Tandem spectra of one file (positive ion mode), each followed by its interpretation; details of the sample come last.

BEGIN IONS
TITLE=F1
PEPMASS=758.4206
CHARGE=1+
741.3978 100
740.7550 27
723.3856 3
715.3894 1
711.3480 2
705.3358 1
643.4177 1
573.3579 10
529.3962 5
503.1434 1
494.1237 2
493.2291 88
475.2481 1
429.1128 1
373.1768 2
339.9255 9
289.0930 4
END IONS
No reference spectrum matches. Formula: undetermined. RT = 17.2 min

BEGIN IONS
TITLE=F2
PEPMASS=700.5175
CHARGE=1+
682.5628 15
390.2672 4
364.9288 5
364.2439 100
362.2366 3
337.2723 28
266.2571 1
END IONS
Tentative composition C39H75NO7P+. Class: Glycerophospholipids. Confidence 0.86. RT = 43.6 min.
Assigned peaks: m/z 337.2723 C21H37O3+; m/z 364.2439 C21H34NO4+

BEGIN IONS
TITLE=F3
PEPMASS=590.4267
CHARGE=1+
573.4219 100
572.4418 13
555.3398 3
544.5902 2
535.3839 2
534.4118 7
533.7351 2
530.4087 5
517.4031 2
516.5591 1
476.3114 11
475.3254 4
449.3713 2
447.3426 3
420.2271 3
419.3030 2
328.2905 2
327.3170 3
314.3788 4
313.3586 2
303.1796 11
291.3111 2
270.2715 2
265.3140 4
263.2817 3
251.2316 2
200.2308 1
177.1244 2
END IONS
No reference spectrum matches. Ranked ion formulas (unconfirmed): C37H56N3O3+ 0.10. RT = 26.0 min

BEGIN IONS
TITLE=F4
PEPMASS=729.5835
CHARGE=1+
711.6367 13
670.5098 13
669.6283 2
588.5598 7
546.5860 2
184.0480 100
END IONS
Tentative composition C41H82N2O6P+. This scan alone may not settle the call. Confidence 0.68. RT = 38.3 min.
Assigned peaks: m/z 670.5098 C38H73NO6P+ loss of C3H9N

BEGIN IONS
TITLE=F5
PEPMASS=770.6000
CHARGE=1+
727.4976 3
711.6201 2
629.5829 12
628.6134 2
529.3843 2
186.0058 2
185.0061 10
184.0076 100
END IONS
Tentative composition C44H85NO7P+. RT = 43.9 min

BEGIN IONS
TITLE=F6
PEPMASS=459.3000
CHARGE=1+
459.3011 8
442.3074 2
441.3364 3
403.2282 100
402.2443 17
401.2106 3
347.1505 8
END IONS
Tentative composition C28H44O3P+. This scan alone may not settle the call. Much of the strong signal is not assigned to this ion. RT = 29.4 min

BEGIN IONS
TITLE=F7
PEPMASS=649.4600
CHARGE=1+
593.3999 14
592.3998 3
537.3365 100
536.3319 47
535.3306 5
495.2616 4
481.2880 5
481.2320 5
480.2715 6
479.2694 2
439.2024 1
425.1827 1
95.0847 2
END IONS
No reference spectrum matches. Ranked ion formulas (unconfirmed): C38H65O8+ 0.15. Neutral losses: C4H8 to 593.3999. RT = 45.9 min

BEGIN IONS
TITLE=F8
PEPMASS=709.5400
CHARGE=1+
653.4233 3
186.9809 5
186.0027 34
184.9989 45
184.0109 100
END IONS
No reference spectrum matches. Ranked ion formulas (unconfirmed): C37H78N2O8P+ 0.08. RT = 37.0 min

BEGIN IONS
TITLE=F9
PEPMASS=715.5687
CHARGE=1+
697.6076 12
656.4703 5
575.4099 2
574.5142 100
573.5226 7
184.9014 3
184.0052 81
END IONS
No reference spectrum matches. Ranked ion formulas (unconfirmed): C40H80N2O6P+ 0.50. If right, neutral C40H79N2O6P, [M+H]+. RT = 35.6 min

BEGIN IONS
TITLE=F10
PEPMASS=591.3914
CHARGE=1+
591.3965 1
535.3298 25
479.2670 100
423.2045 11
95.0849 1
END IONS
Ion C38H56O3P+, likely [M+H]+ of C38H55O3P; structure open. Class: Benzene and substituted derivatives. Confidence 0.82. RT = 36.1 min.
Ranked candidates for C38H55O3P [M+H]+: (4-tert-butylphenyl) bis(2,4-ditert-butylphenyl) phosphite, CC(C)(C)c1ccc(OP(Oc2ccc(C(C)(C)C)cc2C(C)(C)C)Oc2ccc(C(C)(C)C)cc2C(C)(C)C)cc1 (0.12); none of these (0.88)
Assigned peaks: m/z 423.2045 C26H32O3P+; m/z 479.2670 C30H40O3P+; m/z 535.3298 C34H48O3P+ loss of C4H8; m/z 591.3965 C38H56O3P+ (precursor)

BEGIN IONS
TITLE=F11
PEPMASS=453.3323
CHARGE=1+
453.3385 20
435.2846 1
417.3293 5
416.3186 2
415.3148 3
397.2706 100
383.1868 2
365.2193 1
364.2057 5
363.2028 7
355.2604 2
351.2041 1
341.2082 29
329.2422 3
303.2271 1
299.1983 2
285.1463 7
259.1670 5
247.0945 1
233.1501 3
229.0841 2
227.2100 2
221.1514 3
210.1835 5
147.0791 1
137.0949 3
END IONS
Ion C30H45O3+, likely [M+H]+ of C30H44O3; structure open. Confidence 0.70. RT = 19.2 min.
Assigned peaks: m/z 259.1670 C17H23O2+; m/z 285.1463 C18H21O3+; m/z 341.2082 C22H29O3+; m/z 397.2706 C26H37O3+ loss of C4H8

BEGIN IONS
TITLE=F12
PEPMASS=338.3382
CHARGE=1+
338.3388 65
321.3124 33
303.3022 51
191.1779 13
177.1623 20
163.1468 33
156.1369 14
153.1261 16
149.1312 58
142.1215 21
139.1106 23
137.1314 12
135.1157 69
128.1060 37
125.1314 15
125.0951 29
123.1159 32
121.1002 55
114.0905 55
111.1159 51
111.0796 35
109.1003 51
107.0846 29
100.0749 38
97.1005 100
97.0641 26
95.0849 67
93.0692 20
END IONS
Ion C22H44NO+, likely [M+H]+ of C22H43NO; structure open. Class: Fatty Acyls. Confidence 0.95. RT = 33.1 min.
Assigned peaks: m/z 93.0692 C7H9+; m/z 95.0849 C7H11+; m/z 97.0641 C6H9O+; m/z 97.1005 C7H13+; m/z 100.0749 C5H10NO+; m/z 107.0846 C8H11+; m/z 109.1003 C8H13+; m/z 111.0796 C7H11O+; m/z 111.1159 C8H15+; m/z 114.0905 C6H12NO+; m/z 121.1002 C9H13+; m/z 123.1159 C9H15+; m/z 125.0951 C8H13O+; m/z 125.1314 C9H17+; m/z 128.1060 C7H14NO+; m/z 135.1157 C10H15+; m/z 137.1314 C10H17+; m/z 139.1106 C9H15O+; m/z 142.1215 C8H16NO+; m/z 149.1312 C11H17+; m/z 153.1261 C10H17O+; m/z 156.1369 C9H18NO+; m/z 163.1468 C12H19+; m/z 177.1623 C13H21+; m/z 303.3022 C22H39+ loss of H2O + NH3; m/z 321.3124 C22H41O+ loss of NH3; m/z 338.3388 C22H44NO+ (precursor)

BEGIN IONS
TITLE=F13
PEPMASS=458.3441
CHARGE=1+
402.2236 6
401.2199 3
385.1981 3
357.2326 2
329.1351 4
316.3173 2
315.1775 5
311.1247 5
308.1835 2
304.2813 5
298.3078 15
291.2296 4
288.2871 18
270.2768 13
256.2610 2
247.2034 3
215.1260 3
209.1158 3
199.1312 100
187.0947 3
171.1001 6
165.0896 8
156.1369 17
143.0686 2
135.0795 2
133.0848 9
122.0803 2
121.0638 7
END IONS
Tentative composition C25H48NO6+. Confidence 0.53. RT = 18.9 min.
Ranked candidates for C25H44O6 [M+NH4]+: CCCCCCCCCc1ccc(OCCOCCOCCOCCOCCO)cc1 (0.15); none of these (0.85)
Assigned peaks: m/z 121.0638 C8H9O+; m/z 156.1369 C9H18NO+; m/z 165.0896 C10H13O2+; m/z 171.1001 C9H15O3+; m/z 199.1312 C11H19O3+; m/z 270.2768 C17H36NO+; m/z 288.2871 C17H38NO2+; m/z 298.3078 C19H40NO+; m/z 304.2813 C17H38NO3+; m/z 315.1775 C16H27O6+

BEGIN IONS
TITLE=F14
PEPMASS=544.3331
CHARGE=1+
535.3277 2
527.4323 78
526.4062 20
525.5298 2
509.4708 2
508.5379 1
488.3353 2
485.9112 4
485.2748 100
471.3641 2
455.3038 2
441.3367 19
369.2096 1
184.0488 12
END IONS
Composition C26H52NNaO7P+; not identified further. This scan alone may not settle the call. Much of the strong signal is not assigned to this ion. RT = 18.5 min

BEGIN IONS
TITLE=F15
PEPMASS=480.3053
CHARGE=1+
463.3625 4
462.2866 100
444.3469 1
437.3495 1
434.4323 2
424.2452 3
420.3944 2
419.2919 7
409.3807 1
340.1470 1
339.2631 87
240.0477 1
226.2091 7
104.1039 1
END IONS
Composition C23H47NO7P+; not identified further. This scan alone may not settle the call. RT = 21.0 min

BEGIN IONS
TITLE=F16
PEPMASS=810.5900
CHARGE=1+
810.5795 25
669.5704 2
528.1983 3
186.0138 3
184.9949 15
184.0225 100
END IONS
Tentative composition C46H85NO8P+. This scan alone may not settle the call. Confidence 0.56. RT = 40.2 min.
Assigned peaks: m/z 184.0225 C7H6NO5+

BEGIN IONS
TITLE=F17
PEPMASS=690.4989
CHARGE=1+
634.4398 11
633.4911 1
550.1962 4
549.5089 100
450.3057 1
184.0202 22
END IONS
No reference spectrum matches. Ranked ion formulas (unconfirmed): C37H73NO8P+ 0.18. RT = 39.6 min

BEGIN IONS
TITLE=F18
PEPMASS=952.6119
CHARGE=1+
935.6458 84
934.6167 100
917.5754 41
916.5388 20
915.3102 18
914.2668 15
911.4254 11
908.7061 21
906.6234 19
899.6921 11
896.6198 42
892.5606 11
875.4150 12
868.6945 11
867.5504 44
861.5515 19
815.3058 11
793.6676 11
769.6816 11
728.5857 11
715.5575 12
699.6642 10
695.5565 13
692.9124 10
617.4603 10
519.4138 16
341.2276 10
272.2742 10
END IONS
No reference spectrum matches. Formula: undetermined. Neutral losses: H2O + NH3 to 917.5754, C3H9NO2 to 861.5515. RT = 19.6 min

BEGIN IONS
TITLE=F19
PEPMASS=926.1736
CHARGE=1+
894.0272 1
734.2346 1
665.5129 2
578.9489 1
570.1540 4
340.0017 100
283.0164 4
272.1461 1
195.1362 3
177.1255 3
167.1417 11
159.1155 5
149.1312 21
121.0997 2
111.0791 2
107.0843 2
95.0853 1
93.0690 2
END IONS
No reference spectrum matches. Formula: undetermined. By mass alone: 167.1417 C11H19O+, 149.1312 C11H17+. RT = 21.0 min

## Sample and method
Organism: Homo sapiens
Acquired on: LTQ Orbitrap Velos
Preparation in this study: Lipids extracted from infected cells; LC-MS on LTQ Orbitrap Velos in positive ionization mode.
Strain: 2B4
Time: 24 h post-infection
Material: cells
Method: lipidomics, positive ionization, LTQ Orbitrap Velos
Dose: MOI 5
Treatment: mock infection
Title: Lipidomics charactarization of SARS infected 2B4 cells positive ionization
